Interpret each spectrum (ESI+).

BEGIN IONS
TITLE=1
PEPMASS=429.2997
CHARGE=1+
81.070 62 C6H9+
93.070 31 C7H9+
95.086 72 C7H11+
105.070 35 C8H9+
107.086 67 C8H11+
109.101 68 C8H13+
119.085 48 C9H11+
145.101 33 C11H13+
157.101 43 C12H13+
159.116 45 C12H15+
161.132 29 C12H17+
163.111 27 C11H15O+
171.117 39 C13H15+
173.132 40 C13H17+
180.102 87
183.117 32 C14H15+
185.133 29 C14H17+
197.131 34
253.193 30
389.230 44
393.278 39
411.294 100
END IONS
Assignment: Ion formula C27H41O4+; adduct and structure open. tR 238 s.

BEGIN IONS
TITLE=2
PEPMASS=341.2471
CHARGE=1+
81.070 13 C6H9+
93.070 12 C7H9+
95.086 12 C7H11+
105.070 11 C8H9+
107.086 12 C8H11+
119.086 9 C9H11+
121.102 13 C9H13+
131.085 8 C10H11+
133.101 12 C10H13+
135.117 8 C10H15+
145.101 10 C11H13+
147.117 14 C11H15+
157.101 9 C12H13+
159.116 24 C12H15+
161.132 21 C12H17+
185.133 9 C14H17+
199.148 14 C15H19+
213.163 11 C16H21+
281.227 15 C21H29+ (loss of C2H4O2)
305.226 7 C23H29+ (loss of 2 H2O)
323.236 17
341.247 100 precursor
END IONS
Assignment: Likely formula C23H36O4 ([M+H-2H2O]+, ion C23H33O2+). Likely class: Steroids and steroid derivatives. tR 247 s.

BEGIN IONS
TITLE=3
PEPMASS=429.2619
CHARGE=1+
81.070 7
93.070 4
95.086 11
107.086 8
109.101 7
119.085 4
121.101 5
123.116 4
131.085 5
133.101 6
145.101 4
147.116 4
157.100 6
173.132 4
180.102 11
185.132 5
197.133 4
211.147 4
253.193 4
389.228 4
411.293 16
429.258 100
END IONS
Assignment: By mass alone: 145.101 C11H13+, 133.101 C10H13+, 131.085 C10H11+, 123.116 C9H15+, 121.101 C9H13+, 119.085 C9H11+, 109.101 C8H13+, 107.086 C8H11+, 95.086 C7H11+, 93.070 C7H9+, 81.070 C6H9+. tR 239 s.

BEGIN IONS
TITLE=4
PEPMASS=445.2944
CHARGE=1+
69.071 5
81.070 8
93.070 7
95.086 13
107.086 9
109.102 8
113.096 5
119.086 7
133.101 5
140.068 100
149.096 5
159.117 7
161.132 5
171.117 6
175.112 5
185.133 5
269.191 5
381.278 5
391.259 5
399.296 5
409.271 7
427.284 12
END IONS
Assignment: Ion formula C27H41O5+; adduct and structure open. Much of the strong signal is not assigned to this ion. tR 246 s.

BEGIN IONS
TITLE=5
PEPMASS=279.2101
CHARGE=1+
67.055 7 C5H7+
79.055 5 C6H7+
81.070 19 C6H9+
93.070 5 C7H9+
95.086 15 C7H11+
105.070 5 C8H9+
107.086 5 C8H11+
109.101 7 C8H13+
119.086 6 C9H11+
131.086 8 C10H11+
133.101 5 C10H13+
149.023 6
155.085 5 C12H11+
159.116 8 C12H15+
171.117 7 C13H15+
183.117 8 C14H15+ (loss of C7H12)
197.133 9 C15H17+ (loss of C6H10)
209.132 7 C16H17+ (loss of C5H10)
223.148 11 C17H19+ (loss of C4H8)
237.164 6 C18H21+ (loss of C3H6)
238.137 5
279.211 100 precursor
END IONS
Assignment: Tentative composition C21H27+. This scan alone may not settle the call. tR 260 s.

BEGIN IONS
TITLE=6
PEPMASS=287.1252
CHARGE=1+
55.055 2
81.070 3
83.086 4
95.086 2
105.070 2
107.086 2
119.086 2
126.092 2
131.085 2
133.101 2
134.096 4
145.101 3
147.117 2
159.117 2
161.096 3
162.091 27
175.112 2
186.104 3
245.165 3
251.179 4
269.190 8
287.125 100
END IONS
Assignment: Likely formula C15H20O4 ([M+Na]+, ion C15H20NaO4+). tR 239 s.

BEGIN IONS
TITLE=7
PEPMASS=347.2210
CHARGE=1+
81.070 14 C6H9+
85.065 29 C5H9O+
93.070 12 C7H9+
95.086 14 C7H11+
107.086 16 C8H11+
109.102 12 C8H13+
119.085 11 C9H11+
137.096 10 C9H13O+
145.101 16 C11H13+
147.116 11 C11H15+
180.101 32
240.055 34
258.065 25
264.234 13
283.205 24 C20H27O+ (loss of CH2O2 + H2O)
285.185 11 C19H25O2+ (loss of C2H6O2)
287.201 24 C19H27O2+ (loss of C2H4O2)
293.191 10
301.213 14
311.200 24 C21H27O2+ (loss of 2 H2O)
329.210 22
347.222 100 precursor
END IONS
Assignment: Likely formula C21H30O4 ([M+H]+, ion C21H31O4+). tR 259 s.
Candidates, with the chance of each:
- CC(=O)C1CCC2C3=CC(=O)C4CC(O)C(O)CC4(C)C3CCC12C as [M+H]+ 0.13
- 21-hydroxy-5beta-pregnane-3,11,20-trione, CC12CC(=O)C3C(CCC4CC(=O)CCC43C)C1CCC2C(=O)CO as [M+H]+ 0.04
- Tetrahydrocortisone, CC12CCC(O)CC1CCC1C2C(=O)CC2(C)C1CCC2(O)C(=O)CO as [M+H-H2O]+ 0.04
- something else 0.79

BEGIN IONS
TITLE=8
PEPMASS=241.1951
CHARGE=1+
56.966 18
81.070 8 C6H9+
93.070 5 C7H9+
95.086 8 C7H11+
121.101 5 C9H13+
131.086 6 C10H11+
133.101 7 C10H13+
145.101 16 C11H13+ (loss of C7H12)
147.117 7 C11H15+ (loss of C7H10)
159.116 11 C12H15+ (loss of C6H10)
171.117 7 C13H15+ (loss of C5H10)
173.132 6 C13H17+ (loss of C5H8)
185.132 12 C14H17+ (loss of C4H8)
187.106 10
196.111 8
199.148 6 C15H19+ (loss of C3H6)
201.103 10
205.117 5
210.108 13
219.115 8
223.148 7
241.195 100 precursor
END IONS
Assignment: Likely formula C18H28O2 ([M+H-2H2O]+, ion C18H25+). tR 242 s.
Candidates, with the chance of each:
- 19 norandrosterone, CC12CCC3C4CCC(O)CC4CCC3C1CCC2=O as [M+H-2H2O]+ 0.22
- CC1=C2CCC3C4=C(CCC3C2CC1)CC(O)CC4 as [M+H-H2O]+ 0.09
- something else 0.69

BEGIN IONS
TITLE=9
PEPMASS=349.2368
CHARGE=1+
81.070 29 C6H9+
85.065 27 C5H9O+
93.070 20 C7H9+
95.086 29 C7H11+
105.070 30 C8H9+
107.086 34 C8H11+
109.101 17 C8H13+
119.086 24 C9H11+
121.101 23 C9H13+
131.085 21 C10H11+
133.101 20 C10H13+
145.101 30 C11H13+
147.117 55 C11H15+
157.101 18 C12H13+
159.117 28 C12H15+
173.132 21 C13H17+
253.195 23 C19H25+ (loss of C2H8O4)
271.205 26
295.205 36 C21H27O+ (loss of 3 H2O)
313.216 60 C21H29O2+ (loss of 2 H2O)
331.227 76 C21H31O3+ (loss of H2O)
349.237 100 precursor
END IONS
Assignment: [M+H]+ of C21H32O4; a weak lead is Alfadolone, CC12CC(=O)C3C(CCC4CC(O)CCC43C)C1CCC2C(=O)CO or something close to it. tR 255 s.
Candidates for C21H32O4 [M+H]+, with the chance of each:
- Alfadolone, CC12CC(=O)C3C(CCC4CC(O)CCC43C)C1CCC2C(=O)CO 0.23
- CC(=O)C1(O)CCC2C3CCC4CC(O)CCC4(C)C3C(=O)CC21C 0.20
- CC(=O)C1CCC2C3CCC4CC(O)C(O)CC4(C)C3C(=O)CC12C 0.07
- something else 0.50

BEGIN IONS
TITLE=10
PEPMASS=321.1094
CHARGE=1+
81.070 7 C6H9+
83.086 6 C6H11+
107.086 6 C8H11+
119.086 4 C9H11+
119.109 4
120.023 4
135.117 4 C10H15+
154.138 4
161.096 6 C11H13O+
169.101 13 C13H13+
172.958 4
195.116 11 C15H15+
213.127 16 C15H17O+
239.141 6
265.155 5
277.195 17
321.109 100 precursor
END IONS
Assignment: Ion formula C18H18NaO4+; adduct and structure open. Another ion of the same compound would help confirm this. tR 254 s.

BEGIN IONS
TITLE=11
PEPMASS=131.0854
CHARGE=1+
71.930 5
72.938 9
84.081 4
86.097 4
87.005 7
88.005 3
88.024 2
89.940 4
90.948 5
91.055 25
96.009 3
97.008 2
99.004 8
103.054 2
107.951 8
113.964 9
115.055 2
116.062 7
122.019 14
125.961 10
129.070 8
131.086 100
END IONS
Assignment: By mass alone: 129.070 C10H9+, 115.055 C9H7+, 103.054 C8H7+, 91.055 C7H7+. tR 242 s.

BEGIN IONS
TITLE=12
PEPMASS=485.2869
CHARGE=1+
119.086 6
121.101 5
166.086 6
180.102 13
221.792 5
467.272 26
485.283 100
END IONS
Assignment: By mass alone: 121.101 C9H13+, 119.086 C9H11+. tR 257 s.

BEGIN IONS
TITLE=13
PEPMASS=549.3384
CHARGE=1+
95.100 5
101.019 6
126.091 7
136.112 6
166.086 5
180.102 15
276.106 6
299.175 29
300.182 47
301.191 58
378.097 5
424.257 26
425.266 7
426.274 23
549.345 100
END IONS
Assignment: By mass alone: 136.112 C9H14N+, 126.091 C7H12NO+. tR 256 s.

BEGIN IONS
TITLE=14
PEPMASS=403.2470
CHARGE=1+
81.070 8 C6H9+
93.070 13 C7H9+
95.086 23 C7H11+
107.086 20 C8H11+
109.101 10 C8H13+
111.081 8 C7H11O+
119.086 14 C9H11+
121.101 17 C9H13+
133.101 13 C10H13+
135.080 8 C9H11O+
145.101 16 C11H13+
157.101 9 C12H13+
159.117 15 C12H15+
163.112 10 C11H15O+
173.096 9 C12H13O+
199.148 10 C15H19+
241.123 10 C16H17O2+
339.231 16 C23H31O2+ (loss of CH2O2 + H2O)
349.216 26 C24H29O2+ (loss of 3 H2O)
367.226 45 C24H31O3+ (loss of 2 H2O)
385.235 45
403.249 100 precursor
END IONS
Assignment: Likely formula C24H34O5 ([M+H]+, ion C24H35O5+). Likely class: Steroids and steroid derivatives. tR 259 s.

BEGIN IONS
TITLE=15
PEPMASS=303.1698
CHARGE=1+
95.086 2
107.086 3
109.101 2
119.085 2
120.081 2
121.101 2
124.076 25 C7H10NO+
133.101 2
138.092 3
180.102 100 C10H14NO2+
181.106 6
243.113 2
303.169 33 precursor
END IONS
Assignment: Tentative composition C17H23N2O3+. tR 254 s.

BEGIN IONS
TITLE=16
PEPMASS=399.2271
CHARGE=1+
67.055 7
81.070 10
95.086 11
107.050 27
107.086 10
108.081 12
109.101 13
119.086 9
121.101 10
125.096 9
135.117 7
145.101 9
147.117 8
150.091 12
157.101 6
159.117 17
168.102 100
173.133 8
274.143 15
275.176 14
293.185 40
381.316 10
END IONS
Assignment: By mass alone: 173.133 C13H17+, 159.117 C12H15+, 150.091 C9H12NO+, 147.117 C11H15+, 145.101 C11H13+, 135.117 C10H15+, 125.096 C8H13O+, 121.101 C9H13+, 119.086 C9H11+, 109.101 C8H13+, 108.081 C7H10N+, 107.086 C8H11+, 107.050 C7H7O+, 95.086 C7H11+, 81.070 C6H9+. Ranked ion formulas (unconfirmed): C23H31N2O4+ (score 0.22, explains 84%). tR 259 s.

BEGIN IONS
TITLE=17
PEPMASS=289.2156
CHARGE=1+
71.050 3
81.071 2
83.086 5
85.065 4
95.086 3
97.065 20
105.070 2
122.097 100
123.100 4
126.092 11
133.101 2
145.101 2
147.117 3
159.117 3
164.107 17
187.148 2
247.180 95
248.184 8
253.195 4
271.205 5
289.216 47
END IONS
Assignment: Tentative composition C19H29O2+. This scan alone may not settle the call. Much of the strong signal is not assigned to this ion. tR 245 s.

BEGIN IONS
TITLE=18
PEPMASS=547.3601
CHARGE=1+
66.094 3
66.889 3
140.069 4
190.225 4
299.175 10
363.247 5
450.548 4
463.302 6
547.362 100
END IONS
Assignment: Tentative composition C30H52NaO7+. This scan alone may not settle the call. tR 257 s.

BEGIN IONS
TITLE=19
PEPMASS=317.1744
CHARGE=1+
81.070 62 C6H9+
93.070 39 C7H9+
95.086 63 C7H11+
105.070 34 C8H9+
107.086 68 C8H11+
119.086 37 C9H11+
121.101 49 C9H13+
133.101 52 C10H13+
135.117 84 C10H15+
145.101 38 C11H13+
147.117 77 C11H15+
149.133 35 C11H17+
151.112 32 C10H15O+
159.117 42 C12H15+
161.132 69 C12H17+
173.132 49 C13H17+
187.148 83 C14H19+
191.143 34 C13H19O+
203.107 44 C13H15O2+
281.226 77
299.236 100
317.175 90 precursor
END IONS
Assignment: Tentative composition C19H25O4+. This scan alone may not settle the call. tR 247 s.

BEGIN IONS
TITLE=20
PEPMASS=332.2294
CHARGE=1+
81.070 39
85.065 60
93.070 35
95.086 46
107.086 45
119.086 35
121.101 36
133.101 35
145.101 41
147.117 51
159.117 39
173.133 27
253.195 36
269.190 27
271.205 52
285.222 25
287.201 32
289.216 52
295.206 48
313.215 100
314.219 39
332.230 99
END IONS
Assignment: Tentative composition C21H31O3+. The selected precursor is its M+1 isotope peak. tR 246 s.

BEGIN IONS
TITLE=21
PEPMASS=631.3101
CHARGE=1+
108.128 3
113.932 3
132.042 12 C6H7NNaO+
140.068 11 C5H11NNaO2+
146.057 6 C7H9NNaO+
165.064 4
180.101 6 C10H14NO2+
202.084 46 C10H13NNaO2+
203.087 6
204.063 23 C9H11NNaO3+
205.070 8
206.078 5 C9H13NNaO3+
325.153 25 C17H22N2NaO3+
327.131 7
329.147 100
330.150 8
END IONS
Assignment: Tentative composition C33H44N4NaO7+. tR 250 s.
Candidates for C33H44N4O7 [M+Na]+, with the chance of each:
- CCC1=C(C)C(Cc2[nH]c(Cc3[nH]c(CC4NC(=O)C(C)=C4CCO)c(C)c3CCC(=O)O)c(CCC(=O)O)c2C)NC1=O 0.25
- something else 0.75

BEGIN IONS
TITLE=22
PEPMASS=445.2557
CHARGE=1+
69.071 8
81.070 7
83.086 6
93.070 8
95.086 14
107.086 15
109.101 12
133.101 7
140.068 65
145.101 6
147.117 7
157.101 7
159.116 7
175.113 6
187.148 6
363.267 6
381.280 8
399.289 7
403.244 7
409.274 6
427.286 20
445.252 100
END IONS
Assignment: By mass alone: 159.116 C12H15+, 157.101 C12H13+, 147.117 C11H15+, 133.101 C10H13+, 109.101 C8H13+, 107.086 C8H11+, 95.086 C7H11+, 93.070 C7H9+, 81.070 C6H9+. tR 244 s.

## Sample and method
Organism or sample type: Rattus norvegicus
Instrument: Q Exactive
Sleep: ad libitum
Extract: methanol-water methanol-water (1:1)
Time: time point 3
Latitude and longitude as deposited: 42.06 N, 87.67 W
Method: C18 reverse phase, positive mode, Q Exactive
Strain: Sprague Dawley
Treatment: prebiotic diet (GOS and polydextrose)
Material: feces
Study: ONR Primary - Stool and Plasma
Keywords: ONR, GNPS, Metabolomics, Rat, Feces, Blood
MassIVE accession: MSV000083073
